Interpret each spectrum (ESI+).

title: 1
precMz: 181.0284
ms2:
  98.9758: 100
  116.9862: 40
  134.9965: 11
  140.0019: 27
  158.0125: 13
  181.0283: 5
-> Probably not a sample metabolite as such: calcium adduct ion, CaC6H9N2O2+. Estimated probability 0.89. RT = 612 s Collision energy 30.

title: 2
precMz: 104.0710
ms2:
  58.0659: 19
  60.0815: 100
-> Losses from the precursor: CO2 to 60.0815. Likely formula C4H9NO2 ([M+H]+, ion C4H10NO2+). Estimated probability 0.74. The spectrum may be mixed. RT = 612 s Collision energy 30.

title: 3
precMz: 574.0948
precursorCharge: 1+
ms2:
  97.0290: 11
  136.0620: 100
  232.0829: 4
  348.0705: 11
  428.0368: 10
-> Peaks explained: 428.0368 C9H20NO14P2+, 348.0705 C9H19NO11P+, 136.0620 C5H6N5+, 97.0290 C5H5O2+. Likely formula C16H25N5O14P2 ([M+H]+, ion C16H26N5O14P2+). Estimated probability 1.00. RT = 614 s Collision energy 30.
Candidates for C16H25N5O14P2 [M+H]+, with the chance of each: CC1OC(OP(=O)(O)OP(=O)(O)OCC2OC(n3cnc4c(N)ncnc43)C(O)C2O)C(O)C(O)C1O, p=17%; CC(OP(=O)(OCC1OC(n2cnc3c(N)ncnc32)C(O)C1O)OP(=O)(O)O)C(O)C(O)C(O)C=O, p=4%; other, p=79%

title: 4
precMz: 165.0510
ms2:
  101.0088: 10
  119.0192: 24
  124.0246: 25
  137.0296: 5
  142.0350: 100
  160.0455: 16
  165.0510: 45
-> Probably not a sample metabolite as such: magnesium adduct ion, MgC6H9N2O2+. Estimated probability 0.94. RT = 615 s Collision energy 30.

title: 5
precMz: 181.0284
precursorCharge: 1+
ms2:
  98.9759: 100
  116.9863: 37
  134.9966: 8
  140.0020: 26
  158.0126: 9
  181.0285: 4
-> Probably not a sample metabolite as such: calcium adduct ion, CaC6H9N2O2+. Estimated probability 0.89. RT = 615 s Collision energy 30.

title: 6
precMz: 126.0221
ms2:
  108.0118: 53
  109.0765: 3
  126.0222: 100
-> Losses from the precursor: H2O to 108.0118. Likely Taurine, NCCS(=O)(=O)O or a close isomer (C2H7NO3S, [M+H]+). Likely class: Organic sulfonic acids and derivatives. Estimated probability 0.84. RT = 616 s Collision energy 30.
Candidates for C2H7NO3S [M+H]+, with the chance of each: Taurine, NCCS(=O)(=O)O, p=47%; other, p=53%

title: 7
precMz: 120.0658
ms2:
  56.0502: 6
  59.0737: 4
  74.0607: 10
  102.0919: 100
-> Main product ions: 74.0607 C3H8NO+, 56.0502 C3H6N+. Ion formula C4H10NO3+; adduct and structure open. Some main peaks are unassigned, so the spectrum may be mixed. The spectrum may be mixed. RT = 617 s Collision energy 30.

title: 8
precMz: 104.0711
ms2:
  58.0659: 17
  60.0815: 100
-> Losses from the precursor: CO2 to 60.0815. Likely formula C4H9NO2 ([M+H]+, ion C4H10NO2+). Estimated probability 0.74. The spectrum may be mixed. RT = 618 s Collision energy 30.

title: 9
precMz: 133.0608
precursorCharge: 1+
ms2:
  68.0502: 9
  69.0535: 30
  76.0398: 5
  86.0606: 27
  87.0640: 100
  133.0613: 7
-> Likely formula C4H8N2O3 ([M+H]+, ion C4H9N2O3+). The spectrum may be mixed. RT = 619 s Collision energy 30.

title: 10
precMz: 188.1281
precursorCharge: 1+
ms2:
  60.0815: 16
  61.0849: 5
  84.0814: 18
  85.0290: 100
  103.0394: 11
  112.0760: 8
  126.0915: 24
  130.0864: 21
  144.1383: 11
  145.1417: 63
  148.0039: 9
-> Losses from the precursor: CO2 to 144.1383. Tentative composition C9H18NO3+. Estimated probability 0.89. RT = 619 s Collision energy 30.
Candidates for C9H18NO3 [M]+, with the chance of each: C=COC(=O)CC(O)C[N+](C)(C)C (in silico), p=11%; [(2R)-3-carboxy-2-ethenoxypropyl]-trimethylazanium, C=COC(CC(=O)O)C[N+](C)(C)C, p=6%; other, p=83%

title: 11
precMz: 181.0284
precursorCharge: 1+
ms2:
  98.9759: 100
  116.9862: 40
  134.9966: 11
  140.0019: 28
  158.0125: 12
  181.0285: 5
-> Probably not a sample metabolite as such: calcium adduct ion, CaC6H9N2O2+. Estimated probability 0.89. RT = 619 s Collision energy 30.

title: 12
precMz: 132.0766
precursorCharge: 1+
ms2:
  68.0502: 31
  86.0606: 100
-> Likely formula C4H9N3O2 ([M+H]+, ion C4H10N3O2+). The spectrum may be mixed. RT = 620 s Collision energy 30.

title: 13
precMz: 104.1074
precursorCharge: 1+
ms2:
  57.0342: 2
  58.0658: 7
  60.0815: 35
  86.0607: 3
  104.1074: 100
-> [M]+ of C5H14NO, probably Choline, C[N+](C)(C)CCO. Likely class: Organonitrogen compounds. A better scan would help confirm this. Estimated probability 0.84. The spectrum may be mixed. RT = 620 s Collision energy 30.
Candidates for C5H14NO [M]+, with the chance of each: Choline, C[N+](C)(C)CCO, p=84%; other, p=16%

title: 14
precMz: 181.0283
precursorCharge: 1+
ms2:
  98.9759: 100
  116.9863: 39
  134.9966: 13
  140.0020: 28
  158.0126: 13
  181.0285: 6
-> Probably not a sample metabolite as such: calcium adduct ion, CaC6H9N2O2+. Estimated probability 0.89. RT = 623 s Collision energy 30.

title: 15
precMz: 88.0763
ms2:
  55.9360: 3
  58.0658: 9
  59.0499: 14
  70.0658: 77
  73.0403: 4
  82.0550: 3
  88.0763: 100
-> Losses from the precursor: H2O to 70.0658, CH2O to 58.0658. Likely formula C4H9NO ([M+H]+, ion C4H10NO+). Estimated probability 0.84. RT = 623 s Collision energy 30.
Candidates for C4H9NO [M+H]+, with the chance of each: 3-aminobut-3-en-2-ol, C=C(N)C(C)O, p=12%; 1-aminobut-3-en-1-ol, C=CCC(N)O, p=4%; 2-methylazetidin-2-ol, CC1(O)CCN1, p=4%; other, p=80%

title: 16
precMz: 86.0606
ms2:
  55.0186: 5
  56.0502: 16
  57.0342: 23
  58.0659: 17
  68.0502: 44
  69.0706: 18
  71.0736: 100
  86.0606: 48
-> Losses from the precursor: H2O to 68.0502, CO to 58.0659, CH2O to 56.0502. Likely formula C4H7NO ([M+H]+, ion C4H8NO+). RT = 623 s Collision energy 30.

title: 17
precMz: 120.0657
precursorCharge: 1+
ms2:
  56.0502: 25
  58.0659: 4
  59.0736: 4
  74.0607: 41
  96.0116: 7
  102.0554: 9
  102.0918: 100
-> Losses from the precursor: CH2O2 to 74.0607, CH2O2 + H2O to 56.0502. [M+H]+ of C4H9NO3, probably threonine, CC(O)C(N)C(=O)O. RT = 624 s Collision energy 30.

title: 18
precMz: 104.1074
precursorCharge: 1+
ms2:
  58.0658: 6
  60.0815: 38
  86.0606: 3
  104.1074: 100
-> [M]+ of C5H14NO, probably Choline, C[N+](C)(C)CCO. Likely class: Organonitrogen compounds. A better scan would help confirm this. Estimated probability 0.85. The spectrum may be mixed. RT = 624 s Collision energy 30.
Candidates for C5H14NO [M]+, with the chance of each: Choline, C[N+](C)(C)CCO, p=85%; other, p=15%

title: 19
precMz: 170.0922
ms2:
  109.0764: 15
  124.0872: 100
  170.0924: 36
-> Losses from the precursor: CH2O2 to 124.0872. Tentatively 1-Methyl-L-histidine, Cn1cnc(CC(N)C(=O)O)c1 (C7H11N3O2, [M+H]+). Estimated probability 0.60. RT = 625 s Collision energy 30.
Candidates for C7H11N3O2 [M+H]+, with the chance of each: 1-Methyl-L-histidine, Cn1cnc(CC(N)C(=O)O)c1, p=60%; 3-methylhistidine, Cn1cncc1CC(N)C(=O)O, p=4%; other, p=36%

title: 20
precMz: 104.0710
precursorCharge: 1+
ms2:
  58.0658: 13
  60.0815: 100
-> Losses from the precursor: CO2 to 60.0815. Peaks explained: 60.0815 C3H10N+, 58.0658 C3H8N+. Likely formula C4H9NO2 ([M+H]+, ion C4H10NO2+). Estimated probability 0.74. The spectrum may be mixed. RT = 625 s Collision energy 30.

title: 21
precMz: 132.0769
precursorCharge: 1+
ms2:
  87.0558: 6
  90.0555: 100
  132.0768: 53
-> Tentatively Creatine, CN(CC(=O)O)C(=N)N or a related isomer (C4H9N3O2, [M+H]+). Likely class: Carboxylic acids and derivatives. Estimated probability 0.54. RT = 627 s Collision energy 30.
Candidates for C4H9N3O2 [M+H]+, with the chance of each: Creatine, CN(CC(=O)O)C(=N)N, p=43%; other, p=57%

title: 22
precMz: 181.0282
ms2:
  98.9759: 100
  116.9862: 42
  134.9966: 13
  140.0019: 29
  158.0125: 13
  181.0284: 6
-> Probably not a sample metabolite as such: calcium adduct ion, CaC6H9N2O2+. Estimated probability 0.89. RT = 627 s Collision energy 30.

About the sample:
Sample origin: Mus musculus
Acquired on: Thermo Q Exactive HF-X Orbitrap
Study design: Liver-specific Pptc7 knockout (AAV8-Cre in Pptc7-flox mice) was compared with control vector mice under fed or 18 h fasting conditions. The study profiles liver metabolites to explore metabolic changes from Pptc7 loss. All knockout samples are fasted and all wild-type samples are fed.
Genotype: hepatic Pptc7 knockout
Method: HILIC positive mode
Material: Liver
Extract: acetonitrile/methanol/water 4/4/2
Treatment: fasting 18 h
Dataset: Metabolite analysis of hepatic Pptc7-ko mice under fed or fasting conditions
